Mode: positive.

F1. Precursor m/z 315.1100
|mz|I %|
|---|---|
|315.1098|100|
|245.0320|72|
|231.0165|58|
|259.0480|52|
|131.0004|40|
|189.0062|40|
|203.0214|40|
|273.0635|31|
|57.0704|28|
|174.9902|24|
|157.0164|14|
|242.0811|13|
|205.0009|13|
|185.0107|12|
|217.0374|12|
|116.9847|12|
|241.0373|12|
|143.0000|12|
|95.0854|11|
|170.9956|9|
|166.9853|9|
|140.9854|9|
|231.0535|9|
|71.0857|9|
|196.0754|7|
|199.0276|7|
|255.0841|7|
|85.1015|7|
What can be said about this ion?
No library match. Formula: undetermined. Neutral losses: C3H6 to 273.0635, C4H8 to 259.0480. Fragments with one fitting formula: 95.0854 C7H11+, 85.1015 C6H13+, 71.0857 C5H11+, 57.0704 C4H9+. Retention 471 s.

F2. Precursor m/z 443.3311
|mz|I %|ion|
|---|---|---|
|284.2410|100|C17H34NS+|
|443.3300|71|C24H47N2O3S+ precursor|
|86.0966|42|C5H12N+|
|226.2543|30||
|172.0792|29|C8H14NOS+|
|340.3229|22|C21H42NO2+|
|116.0530|20|C5H10NS+|
|140.1073|19|C8H14NO+|
|69.0703|9|C5H9+|
|426.3056|9|C24H44NO3S+ (loss of NH3)|
|285.2433|8||
|87.0265|8|C4H7S+|
|71.0858|7|C5H11+|
|95.0855|5|C7H11+|
|81.0703|5|C6H9+|
|83.0855|5|C6H11+|
|247.9035|5||
|197.1986|5||
|55.0546|5|C4H7+|
Best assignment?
Ion formula probably C24H47N2O3S+. Confidence 0.70. Retention 495 s.

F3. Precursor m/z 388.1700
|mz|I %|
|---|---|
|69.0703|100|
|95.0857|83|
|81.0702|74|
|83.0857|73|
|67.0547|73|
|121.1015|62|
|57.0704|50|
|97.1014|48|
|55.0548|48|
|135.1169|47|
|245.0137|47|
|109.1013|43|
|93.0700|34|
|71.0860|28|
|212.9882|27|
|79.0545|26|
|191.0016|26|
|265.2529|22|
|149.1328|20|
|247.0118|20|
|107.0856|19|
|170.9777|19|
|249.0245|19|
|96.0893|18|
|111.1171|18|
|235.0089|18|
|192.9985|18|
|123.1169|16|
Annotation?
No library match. Formula candidates: C28H22NO+, score 0.61; C20H26N3O3S+, score 0.10. If right, neutral C28H21NO, [M+H]+. Under C28H22NO+: peaks explained: 107.0856 C8H11+, 95.0857 C7H11+, 93.0700 C7H9+, 83.0857 C6H11+, 81.0702 C6H9+, 79.0545 C6H7+, 69.0703 C5H9+, 67.0547 C5H7+, 57.0704 C4H9+, 55.0548 C4H7+. Retention 467 s.

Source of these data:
Sample origin: Mus musculus
Instrument: Q Exactive
Run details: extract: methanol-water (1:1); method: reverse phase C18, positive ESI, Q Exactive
Data set: ABX 3D Mouse Plates 1-16
Tags: 3DMouse
